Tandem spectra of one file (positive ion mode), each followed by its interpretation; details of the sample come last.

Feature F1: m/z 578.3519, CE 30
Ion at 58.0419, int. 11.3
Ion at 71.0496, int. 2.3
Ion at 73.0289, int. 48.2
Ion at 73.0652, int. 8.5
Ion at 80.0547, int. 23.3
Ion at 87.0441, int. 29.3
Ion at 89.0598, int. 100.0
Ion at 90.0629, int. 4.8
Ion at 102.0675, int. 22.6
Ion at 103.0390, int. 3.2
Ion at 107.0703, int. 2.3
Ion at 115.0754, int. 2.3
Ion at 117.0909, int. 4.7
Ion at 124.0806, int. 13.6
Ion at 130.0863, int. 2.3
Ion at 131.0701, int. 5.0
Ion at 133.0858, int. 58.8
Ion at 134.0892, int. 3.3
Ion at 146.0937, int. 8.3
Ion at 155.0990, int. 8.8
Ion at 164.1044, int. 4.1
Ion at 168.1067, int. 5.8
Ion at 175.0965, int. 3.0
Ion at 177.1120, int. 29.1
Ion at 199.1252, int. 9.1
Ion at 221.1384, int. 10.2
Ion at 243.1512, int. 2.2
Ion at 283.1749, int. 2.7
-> Fragments with one fitting formula: 89.0598 C4H9O2+, 87.0441 C4H7O2+, 73.0652 C4H9O+, 73.0289 C3H5O2+. The spectrum may be mixed. Observed at 10.7 min.

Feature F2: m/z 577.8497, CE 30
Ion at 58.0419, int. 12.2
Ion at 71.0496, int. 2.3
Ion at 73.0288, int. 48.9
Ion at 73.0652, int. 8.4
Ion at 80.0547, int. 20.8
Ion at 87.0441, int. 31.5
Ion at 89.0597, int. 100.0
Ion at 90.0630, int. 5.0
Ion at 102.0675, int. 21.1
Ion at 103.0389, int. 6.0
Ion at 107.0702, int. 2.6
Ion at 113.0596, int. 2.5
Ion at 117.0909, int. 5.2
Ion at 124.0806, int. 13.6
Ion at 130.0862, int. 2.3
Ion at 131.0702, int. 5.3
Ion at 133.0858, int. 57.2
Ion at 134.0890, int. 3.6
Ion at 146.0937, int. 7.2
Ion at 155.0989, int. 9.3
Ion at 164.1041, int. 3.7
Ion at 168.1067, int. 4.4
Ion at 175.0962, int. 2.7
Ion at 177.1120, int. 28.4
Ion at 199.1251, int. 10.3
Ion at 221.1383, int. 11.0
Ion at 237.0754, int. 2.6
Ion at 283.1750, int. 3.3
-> Fragments with one fitting formula: 131.0702 C6H11O3+, 117.0909 C6H13O2+, 103.0389 C4H7O3+, 89.0597 C4H9O2+, 87.0441 C4H7O2+, 73.0652 C4H9O+, 73.0288 C3H5O2+. The spectrum may be mixed. Observed at 10.7 min.

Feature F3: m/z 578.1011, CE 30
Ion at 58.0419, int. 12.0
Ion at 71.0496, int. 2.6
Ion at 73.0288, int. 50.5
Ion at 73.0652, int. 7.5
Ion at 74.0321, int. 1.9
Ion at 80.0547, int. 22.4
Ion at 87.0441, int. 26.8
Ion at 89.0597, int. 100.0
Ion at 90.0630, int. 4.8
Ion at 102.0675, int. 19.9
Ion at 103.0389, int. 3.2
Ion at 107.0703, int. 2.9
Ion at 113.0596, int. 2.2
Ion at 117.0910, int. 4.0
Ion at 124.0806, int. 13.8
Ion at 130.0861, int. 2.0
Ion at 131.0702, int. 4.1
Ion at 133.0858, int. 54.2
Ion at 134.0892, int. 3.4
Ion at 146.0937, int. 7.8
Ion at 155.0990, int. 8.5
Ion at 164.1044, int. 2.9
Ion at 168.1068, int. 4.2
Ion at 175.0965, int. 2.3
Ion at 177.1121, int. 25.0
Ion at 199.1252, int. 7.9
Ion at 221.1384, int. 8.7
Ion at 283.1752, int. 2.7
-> Fragments with one fitting formula: 89.0597 C4H9O2+, 87.0441 C4H7O2+, 73.0652 C4H9O+, 73.0288 C3H5O2+. The spectrum may be mixed. Observed at 10.7 min.

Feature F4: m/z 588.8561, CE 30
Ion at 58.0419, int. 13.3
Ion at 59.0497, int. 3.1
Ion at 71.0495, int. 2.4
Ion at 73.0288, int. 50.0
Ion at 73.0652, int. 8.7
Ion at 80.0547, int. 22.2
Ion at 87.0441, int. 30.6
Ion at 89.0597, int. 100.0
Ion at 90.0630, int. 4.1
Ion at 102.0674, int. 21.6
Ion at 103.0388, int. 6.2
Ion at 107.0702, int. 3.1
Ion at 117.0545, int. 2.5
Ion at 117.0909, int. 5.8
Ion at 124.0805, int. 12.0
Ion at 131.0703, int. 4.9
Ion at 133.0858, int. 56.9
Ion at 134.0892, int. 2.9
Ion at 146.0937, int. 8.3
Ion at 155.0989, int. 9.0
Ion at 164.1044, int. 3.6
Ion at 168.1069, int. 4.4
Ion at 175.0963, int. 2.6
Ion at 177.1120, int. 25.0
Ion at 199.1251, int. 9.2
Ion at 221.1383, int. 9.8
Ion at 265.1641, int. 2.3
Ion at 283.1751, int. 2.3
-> Fragments with one fitting formula: 117.0909 C6H13O2+, 103.0388 C4H7O3+, 89.0597 C4H9O2+, 87.0441 C4H7O2+, 73.0652 C4H9O+, 73.0288 C3H5O2+. The spectrum may be mixed. Observed at 10.7 min.

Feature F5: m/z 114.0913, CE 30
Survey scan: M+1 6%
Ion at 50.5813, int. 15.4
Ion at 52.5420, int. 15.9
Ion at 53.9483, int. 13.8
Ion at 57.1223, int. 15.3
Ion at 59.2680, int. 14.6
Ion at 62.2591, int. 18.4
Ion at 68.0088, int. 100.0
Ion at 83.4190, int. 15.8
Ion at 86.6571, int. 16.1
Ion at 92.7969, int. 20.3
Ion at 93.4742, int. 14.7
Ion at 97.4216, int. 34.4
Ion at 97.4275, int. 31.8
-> Ion formula probably C6H12NO+. This scan alone may not settle the call. Much of the strong signal is not assigned to this ion. Observed at 10.7 min.

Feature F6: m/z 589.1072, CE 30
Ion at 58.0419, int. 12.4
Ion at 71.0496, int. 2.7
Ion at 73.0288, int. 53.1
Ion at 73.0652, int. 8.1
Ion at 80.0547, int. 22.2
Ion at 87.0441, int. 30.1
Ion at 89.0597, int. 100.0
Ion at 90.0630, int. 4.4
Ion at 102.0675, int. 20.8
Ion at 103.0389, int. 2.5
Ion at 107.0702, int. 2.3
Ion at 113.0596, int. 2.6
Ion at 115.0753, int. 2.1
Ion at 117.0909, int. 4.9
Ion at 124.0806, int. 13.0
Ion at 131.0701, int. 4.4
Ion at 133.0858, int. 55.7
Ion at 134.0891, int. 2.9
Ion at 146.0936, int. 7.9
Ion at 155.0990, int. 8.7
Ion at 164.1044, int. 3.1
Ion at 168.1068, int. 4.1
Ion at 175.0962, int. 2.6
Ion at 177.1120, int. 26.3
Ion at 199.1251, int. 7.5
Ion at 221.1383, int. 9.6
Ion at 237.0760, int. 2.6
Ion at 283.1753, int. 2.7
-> Fragments with one fitting formula: 89.0597 C4H9O2+, 87.0441 C4H7O2+, 73.0652 C4H9O+, 73.0288 C3H5O2+. The spectrum may be mixed. Observed at 10.7 min.

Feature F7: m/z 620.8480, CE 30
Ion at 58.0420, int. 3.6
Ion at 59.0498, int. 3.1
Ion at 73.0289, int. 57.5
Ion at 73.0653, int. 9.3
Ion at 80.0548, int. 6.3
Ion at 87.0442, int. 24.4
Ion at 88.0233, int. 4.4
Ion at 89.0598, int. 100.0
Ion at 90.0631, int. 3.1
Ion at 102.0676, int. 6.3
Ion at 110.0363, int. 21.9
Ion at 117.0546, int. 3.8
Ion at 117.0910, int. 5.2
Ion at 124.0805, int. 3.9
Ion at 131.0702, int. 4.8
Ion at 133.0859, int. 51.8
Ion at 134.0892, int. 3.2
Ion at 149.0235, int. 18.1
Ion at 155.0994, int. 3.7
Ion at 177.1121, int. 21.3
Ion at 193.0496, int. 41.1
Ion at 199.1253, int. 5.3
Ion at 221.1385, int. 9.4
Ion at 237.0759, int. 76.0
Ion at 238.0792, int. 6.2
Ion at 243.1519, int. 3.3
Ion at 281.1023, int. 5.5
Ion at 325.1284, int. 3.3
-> Fragments with one fitting formula: 117.0910 C6H13O2+, 89.0598 C4H9O2+, 87.0442 C4H7O2+, 73.0653 C4H9O+, 73.0289 C3H5O2+. The spectrum may be mixed. Observed at 10.7 min.

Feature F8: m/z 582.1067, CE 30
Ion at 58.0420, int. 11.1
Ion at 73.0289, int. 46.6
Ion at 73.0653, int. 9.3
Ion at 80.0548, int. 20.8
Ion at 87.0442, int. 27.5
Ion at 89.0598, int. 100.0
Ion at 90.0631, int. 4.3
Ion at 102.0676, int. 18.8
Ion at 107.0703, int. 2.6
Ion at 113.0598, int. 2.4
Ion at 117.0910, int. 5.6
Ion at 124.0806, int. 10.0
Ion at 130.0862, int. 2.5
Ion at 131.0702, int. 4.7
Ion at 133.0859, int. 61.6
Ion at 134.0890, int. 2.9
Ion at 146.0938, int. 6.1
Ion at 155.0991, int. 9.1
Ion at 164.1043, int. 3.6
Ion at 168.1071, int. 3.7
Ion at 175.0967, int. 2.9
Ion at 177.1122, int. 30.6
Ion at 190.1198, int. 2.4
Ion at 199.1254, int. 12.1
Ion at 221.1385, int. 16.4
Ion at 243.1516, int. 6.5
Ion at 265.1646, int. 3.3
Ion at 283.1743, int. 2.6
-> Fragments with one fitting formula: 117.0910 C6H13O2+, 89.0598 C4H9O2+, 87.0442 C4H7O2+, 73.0653 C4H9O+, 73.0289 C3H5O2+. The spectrum may be mixed. Observed at 10.7 min.

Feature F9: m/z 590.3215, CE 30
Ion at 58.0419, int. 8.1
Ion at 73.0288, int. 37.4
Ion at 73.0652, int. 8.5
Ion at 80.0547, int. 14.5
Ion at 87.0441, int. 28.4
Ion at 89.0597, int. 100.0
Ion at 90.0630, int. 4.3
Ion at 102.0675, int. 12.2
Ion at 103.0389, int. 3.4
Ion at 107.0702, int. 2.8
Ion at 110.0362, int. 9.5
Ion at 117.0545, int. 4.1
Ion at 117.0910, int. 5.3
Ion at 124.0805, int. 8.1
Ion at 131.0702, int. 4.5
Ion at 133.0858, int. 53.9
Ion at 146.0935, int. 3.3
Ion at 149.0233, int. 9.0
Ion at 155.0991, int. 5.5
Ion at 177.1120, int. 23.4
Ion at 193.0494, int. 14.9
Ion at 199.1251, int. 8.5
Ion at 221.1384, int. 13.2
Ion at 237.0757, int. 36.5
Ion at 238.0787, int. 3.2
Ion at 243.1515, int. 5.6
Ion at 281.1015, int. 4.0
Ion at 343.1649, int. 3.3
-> A weak lead: LPC 22:6, C30H50NO7P, [M+Na]+. The call may need more than this one scan. The spectrum may be mixed. Observed at 10.7 min.
Peak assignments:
  m/z 73.0288 C3H5O2+
  m/z 73.0652 C4H9O+
  m/z 87.0441 C4H7O2+
  m/z 117.0545 C5H9O3+
  m/z 117.0910 C6H13O2+
  m/z 131.0702 C6H11O3+
  m/z 149.0233 C8H5O3+
  m/z 193.0494 C10H9O4+

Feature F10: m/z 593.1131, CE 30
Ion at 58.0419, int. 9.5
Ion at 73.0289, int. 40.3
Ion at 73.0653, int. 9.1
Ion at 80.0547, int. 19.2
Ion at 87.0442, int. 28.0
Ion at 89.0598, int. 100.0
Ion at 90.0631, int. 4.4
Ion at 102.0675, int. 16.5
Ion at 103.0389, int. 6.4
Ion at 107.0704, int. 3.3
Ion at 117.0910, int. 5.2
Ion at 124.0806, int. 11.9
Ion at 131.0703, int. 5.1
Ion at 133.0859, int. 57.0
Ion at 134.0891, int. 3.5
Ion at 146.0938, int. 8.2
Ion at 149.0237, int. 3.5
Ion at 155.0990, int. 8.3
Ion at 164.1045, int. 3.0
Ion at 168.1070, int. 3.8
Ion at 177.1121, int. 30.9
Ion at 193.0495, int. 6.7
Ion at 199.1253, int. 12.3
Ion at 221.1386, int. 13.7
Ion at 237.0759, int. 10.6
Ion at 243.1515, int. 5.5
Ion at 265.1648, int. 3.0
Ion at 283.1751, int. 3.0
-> Fragments with one fitting formula: 131.0703 C6H11O3+, 117.0910 C6H13O2+, 103.0389 C4H7O3+, 89.0598 C4H9O2+, 87.0442 C4H7O2+, 73.0653 C4H9O+, 73.0289 C3H5O2+. The spectrum may be mixed. Observed at 10.7 min.

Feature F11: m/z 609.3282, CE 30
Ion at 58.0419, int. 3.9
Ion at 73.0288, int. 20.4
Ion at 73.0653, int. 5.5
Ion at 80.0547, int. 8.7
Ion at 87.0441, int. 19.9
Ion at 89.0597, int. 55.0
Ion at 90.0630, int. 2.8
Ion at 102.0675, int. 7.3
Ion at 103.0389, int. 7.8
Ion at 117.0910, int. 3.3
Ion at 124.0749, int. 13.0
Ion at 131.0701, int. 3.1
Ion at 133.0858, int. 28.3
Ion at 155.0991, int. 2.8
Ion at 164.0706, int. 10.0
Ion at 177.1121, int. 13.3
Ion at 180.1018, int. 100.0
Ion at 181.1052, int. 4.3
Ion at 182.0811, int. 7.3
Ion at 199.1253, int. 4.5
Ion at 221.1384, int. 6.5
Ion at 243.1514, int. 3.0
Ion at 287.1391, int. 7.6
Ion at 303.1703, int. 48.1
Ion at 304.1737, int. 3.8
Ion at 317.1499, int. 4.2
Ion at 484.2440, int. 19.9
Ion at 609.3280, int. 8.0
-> Likely formula C33H44N4O7 ([M+H]+, ion C33H45N4O7+). Likely class: Tetrapyrroles and derivatives. The spectrum may be mixed. Observed at 10.8 min.
Peak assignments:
  m/z 73.0288 C3H5O2+
  m/z 73.0653 C4H9O+
  m/z 87.0441 C4H7O2+
  m/z 103.0389 C4H7O3+
  m/z 124.0749 C7H10NO+
  m/z 164.0706 C9H10NO2+
  m/z 180.1018 C10H14NO2+
  m/z 182.0811 C9H12NO3+
  m/z 287.1391 C16H19N2O3+
  m/z 303.1703 C17H23N2O3+
  m/z 317.1499 C17H21N2O4+
  m/z 484.2440 C26H34N3O6+ (loss of C7H11NO)
  m/z 609.3280 precursor

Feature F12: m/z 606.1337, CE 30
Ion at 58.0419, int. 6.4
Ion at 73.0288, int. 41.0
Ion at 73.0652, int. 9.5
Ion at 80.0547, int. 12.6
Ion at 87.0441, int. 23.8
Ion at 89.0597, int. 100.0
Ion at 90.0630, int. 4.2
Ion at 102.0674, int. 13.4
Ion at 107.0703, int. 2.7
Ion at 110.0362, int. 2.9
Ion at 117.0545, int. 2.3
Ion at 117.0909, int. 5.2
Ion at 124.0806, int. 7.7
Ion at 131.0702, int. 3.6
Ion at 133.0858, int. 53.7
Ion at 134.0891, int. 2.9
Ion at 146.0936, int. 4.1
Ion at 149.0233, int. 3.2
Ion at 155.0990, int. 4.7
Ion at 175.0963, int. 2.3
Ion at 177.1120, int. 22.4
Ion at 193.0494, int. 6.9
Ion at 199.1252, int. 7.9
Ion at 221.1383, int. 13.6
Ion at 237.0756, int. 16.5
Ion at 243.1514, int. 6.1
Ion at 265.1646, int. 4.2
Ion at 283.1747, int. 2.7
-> Fragments with one fitting formula: 117.0909 C6H13O2+, 89.0597 C4H9O2+, 87.0441 C4H7O2+, 73.0652 C4H9O+, 73.0288 C3H5O2+. The spectrum may be mixed. Observed at 10.7 min.

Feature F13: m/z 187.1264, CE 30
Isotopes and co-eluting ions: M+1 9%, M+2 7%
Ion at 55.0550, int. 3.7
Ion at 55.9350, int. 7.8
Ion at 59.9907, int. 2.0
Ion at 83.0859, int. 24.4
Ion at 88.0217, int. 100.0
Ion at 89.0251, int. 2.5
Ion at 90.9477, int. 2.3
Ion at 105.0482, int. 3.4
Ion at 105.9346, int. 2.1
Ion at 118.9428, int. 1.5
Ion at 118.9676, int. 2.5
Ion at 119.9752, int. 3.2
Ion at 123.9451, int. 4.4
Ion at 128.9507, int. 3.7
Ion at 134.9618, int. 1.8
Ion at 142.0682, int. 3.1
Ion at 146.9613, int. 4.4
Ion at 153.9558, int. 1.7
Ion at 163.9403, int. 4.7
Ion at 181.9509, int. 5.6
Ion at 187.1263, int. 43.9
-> Tentatively 3-cyclohexyl-1,1-dimethylthiourea, CN(C)C(=S)NC1CCCCC1 or a related isomer (C9H18N2S, [M+H]+). Observed at 10.8 min.
Candidates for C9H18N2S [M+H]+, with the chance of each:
  3-cyclohexyl-1,1-dimethylthiourea, CN(C)C(=S)NC1CCCCC1, p=0.47
  other, p=0.53
Peak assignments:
  m/z 83.0859 C6H11+ (loss of C3H8N2S)
  m/z 88.0217 C3H6NS+ (loss of C6H13N)
  m/z 187.1263 precursor

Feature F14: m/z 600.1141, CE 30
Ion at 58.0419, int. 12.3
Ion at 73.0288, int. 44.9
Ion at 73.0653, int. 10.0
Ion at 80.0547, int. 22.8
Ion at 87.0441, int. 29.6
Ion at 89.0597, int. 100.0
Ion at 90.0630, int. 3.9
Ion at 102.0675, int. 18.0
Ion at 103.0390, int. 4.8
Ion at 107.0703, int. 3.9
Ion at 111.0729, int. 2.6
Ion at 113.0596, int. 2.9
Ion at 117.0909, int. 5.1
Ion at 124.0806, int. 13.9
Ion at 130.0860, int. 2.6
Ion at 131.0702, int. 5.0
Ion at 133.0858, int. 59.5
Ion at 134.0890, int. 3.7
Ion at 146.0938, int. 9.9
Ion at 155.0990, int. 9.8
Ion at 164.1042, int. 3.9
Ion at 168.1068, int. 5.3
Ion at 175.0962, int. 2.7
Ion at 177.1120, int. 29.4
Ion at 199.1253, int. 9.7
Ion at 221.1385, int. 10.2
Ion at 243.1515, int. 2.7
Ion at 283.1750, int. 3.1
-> Fragments with one fitting formula: 117.0909 C6H13O2+, 89.0597 C4H9O2+, 87.0441 C4H7O2+, 73.0653 C4H9O+, 73.0288 C3H5O2+. The spectrum may be mixed. Observed at 10.8 min.

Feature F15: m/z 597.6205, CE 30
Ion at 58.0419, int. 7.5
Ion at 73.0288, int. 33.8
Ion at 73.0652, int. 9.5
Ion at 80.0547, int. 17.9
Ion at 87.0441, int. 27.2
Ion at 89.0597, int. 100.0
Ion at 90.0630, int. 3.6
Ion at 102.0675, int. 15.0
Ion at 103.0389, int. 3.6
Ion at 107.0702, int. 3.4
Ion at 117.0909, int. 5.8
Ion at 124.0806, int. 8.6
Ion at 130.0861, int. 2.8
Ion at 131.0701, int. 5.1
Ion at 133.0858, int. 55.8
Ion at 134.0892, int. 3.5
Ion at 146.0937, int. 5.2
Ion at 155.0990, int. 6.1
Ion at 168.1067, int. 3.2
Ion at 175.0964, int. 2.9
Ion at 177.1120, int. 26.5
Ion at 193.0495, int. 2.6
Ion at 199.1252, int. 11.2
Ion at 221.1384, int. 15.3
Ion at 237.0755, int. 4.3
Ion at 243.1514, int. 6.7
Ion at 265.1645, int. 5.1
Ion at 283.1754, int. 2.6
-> Fragments with one fitting formula: 131.0701 C6H11O3+, 117.0909 C6H13O2+, 89.0597 C4H9O2+, 87.0441 C4H7O2+, 73.0652 C4H9O+, 73.0288 C3H5O2+. The spectrum may be mixed. Observed at 10.7 min.

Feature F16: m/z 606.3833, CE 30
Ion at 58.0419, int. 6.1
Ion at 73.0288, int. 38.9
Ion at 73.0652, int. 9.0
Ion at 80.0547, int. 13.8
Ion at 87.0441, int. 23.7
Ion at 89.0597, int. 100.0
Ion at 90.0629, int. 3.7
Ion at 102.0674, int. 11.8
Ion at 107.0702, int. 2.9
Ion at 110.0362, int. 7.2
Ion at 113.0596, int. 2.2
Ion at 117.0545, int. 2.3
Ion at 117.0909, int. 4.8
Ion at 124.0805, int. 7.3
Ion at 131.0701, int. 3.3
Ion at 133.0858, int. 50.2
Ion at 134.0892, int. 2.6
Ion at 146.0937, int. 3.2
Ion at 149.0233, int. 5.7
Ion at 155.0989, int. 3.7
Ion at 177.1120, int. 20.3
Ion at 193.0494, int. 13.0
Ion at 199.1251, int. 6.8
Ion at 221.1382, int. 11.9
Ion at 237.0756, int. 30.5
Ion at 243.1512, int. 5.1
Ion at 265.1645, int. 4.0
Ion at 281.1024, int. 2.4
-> Ion formula probably C30H56NO11+. The call may need more than this one scan. The spectrum may be mixed. Observed at 10.7 min.
Peak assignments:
  m/z 73.0288 C3H5O2+
  m/z 73.0652 C4H9O+
  m/z 87.0441 C4H7O2+
  m/z 89.0597 C4H9O2+
  m/z 117.0909 C6H13O2+
  m/z 149.0233 C8H5O3+
  m/z 177.1120 C8H17O4+
  m/z 193.0494 C10H9O4+
  m/z 221.1382 C10H21O5+
  m/z 237.0756 C12H13O5+
  m/z 265.1645 C12H25O6+

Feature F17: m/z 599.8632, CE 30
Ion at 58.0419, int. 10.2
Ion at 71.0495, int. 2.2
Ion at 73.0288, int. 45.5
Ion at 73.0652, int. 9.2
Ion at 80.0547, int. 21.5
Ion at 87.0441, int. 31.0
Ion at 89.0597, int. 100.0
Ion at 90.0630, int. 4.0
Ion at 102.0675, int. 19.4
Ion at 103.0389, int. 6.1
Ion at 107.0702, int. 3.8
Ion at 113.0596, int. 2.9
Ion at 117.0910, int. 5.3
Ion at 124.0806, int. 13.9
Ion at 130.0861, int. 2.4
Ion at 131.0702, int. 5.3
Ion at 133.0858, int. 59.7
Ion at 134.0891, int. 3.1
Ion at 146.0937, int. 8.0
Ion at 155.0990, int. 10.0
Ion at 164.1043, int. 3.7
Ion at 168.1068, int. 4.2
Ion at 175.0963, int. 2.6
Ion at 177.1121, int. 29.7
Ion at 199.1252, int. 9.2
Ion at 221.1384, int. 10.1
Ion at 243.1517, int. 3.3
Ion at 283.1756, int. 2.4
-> Fragments with one fitting formula: 131.0702 C6H11O3+, 117.0910 C6H13O2+, 103.0389 C4H7O3+, 89.0597 C4H9O2+, 87.0441 C4H7O2+, 73.0652 C4H9O+, 73.0288 C3H5O2+. The spectrum may be mixed. Observed at 10.8 min.

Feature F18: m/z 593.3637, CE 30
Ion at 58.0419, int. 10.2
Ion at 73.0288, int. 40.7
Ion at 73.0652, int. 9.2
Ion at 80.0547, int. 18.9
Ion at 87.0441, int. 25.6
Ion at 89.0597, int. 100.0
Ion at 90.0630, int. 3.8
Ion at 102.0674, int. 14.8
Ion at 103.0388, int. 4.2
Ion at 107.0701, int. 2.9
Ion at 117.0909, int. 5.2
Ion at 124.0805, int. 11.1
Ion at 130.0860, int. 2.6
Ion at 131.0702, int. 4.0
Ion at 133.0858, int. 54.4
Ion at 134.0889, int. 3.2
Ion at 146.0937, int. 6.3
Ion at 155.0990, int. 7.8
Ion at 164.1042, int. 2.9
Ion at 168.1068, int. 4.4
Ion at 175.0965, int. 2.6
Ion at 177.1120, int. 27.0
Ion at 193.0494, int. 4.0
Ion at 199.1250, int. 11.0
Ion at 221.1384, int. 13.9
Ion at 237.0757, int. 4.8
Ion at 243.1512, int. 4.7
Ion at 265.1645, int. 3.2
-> Fragments with one fitting formula: 117.0909 C6H13O2+, 89.0597 C4H9O2+, 87.0441 C4H7O2+, 73.0652 C4H9O+, 73.0288 C3H5O2+. The spectrum may be mixed. Observed at 10.7 min.

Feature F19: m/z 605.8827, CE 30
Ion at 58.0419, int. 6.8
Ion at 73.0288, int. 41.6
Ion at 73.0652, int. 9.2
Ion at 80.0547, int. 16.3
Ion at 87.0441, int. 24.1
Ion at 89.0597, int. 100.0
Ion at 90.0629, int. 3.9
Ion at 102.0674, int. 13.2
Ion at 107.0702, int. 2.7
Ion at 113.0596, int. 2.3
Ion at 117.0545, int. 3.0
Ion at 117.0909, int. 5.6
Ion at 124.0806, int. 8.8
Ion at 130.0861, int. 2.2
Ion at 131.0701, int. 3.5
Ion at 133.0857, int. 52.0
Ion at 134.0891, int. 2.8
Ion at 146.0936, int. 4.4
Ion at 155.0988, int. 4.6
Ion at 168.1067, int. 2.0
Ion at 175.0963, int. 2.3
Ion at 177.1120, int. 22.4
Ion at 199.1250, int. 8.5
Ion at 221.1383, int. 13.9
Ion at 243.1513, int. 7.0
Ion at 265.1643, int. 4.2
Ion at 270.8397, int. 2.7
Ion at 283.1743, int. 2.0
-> Likely multiply charged ion. This ion alone may not settle the call. The spectrum may be mixed. Observed at 10.7 min.

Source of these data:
Mass spectrometer: Thermo Scientific Q Exactive Plus
Repository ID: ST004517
